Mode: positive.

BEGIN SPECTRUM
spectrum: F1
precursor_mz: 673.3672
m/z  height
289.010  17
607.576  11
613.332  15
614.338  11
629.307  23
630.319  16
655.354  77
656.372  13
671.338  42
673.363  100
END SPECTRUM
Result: Precursor loses H2O to 655.354. Observed at 175 s.

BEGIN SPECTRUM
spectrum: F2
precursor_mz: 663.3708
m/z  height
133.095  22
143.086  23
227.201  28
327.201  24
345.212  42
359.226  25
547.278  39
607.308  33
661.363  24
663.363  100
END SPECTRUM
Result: Precursor loses C4H8 to 607.308. By mass alone: 143.086 C11H11+. Observed at 338 s.

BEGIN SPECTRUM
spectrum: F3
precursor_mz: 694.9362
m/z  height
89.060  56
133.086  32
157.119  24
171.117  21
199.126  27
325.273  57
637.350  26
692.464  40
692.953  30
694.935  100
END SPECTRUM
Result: By mass alone: 171.117 C13H15+, 89.060 C4H9O2+. Possible markers: 89.060 (polyethylene glycol unit). Observed at 388 s.

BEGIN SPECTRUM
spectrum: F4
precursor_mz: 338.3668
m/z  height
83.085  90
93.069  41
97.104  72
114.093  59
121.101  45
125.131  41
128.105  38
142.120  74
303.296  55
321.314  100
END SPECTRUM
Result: By mass alone: 121.101 C9H13+, 93.069 C7H9+, 83.085 C6H11+. Observed at 502 s.

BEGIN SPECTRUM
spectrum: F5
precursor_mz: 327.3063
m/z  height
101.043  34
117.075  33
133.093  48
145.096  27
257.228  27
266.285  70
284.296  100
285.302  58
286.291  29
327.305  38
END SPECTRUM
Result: No annotation. Observed at 503 s.

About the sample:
Organism or sample type: Homo sapiens
Acquired on: maXis
Study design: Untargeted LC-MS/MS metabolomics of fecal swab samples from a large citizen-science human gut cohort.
Material: feces
Extract: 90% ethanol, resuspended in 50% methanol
Clinical group: healthy
Data set: AmericanGut3K dataset
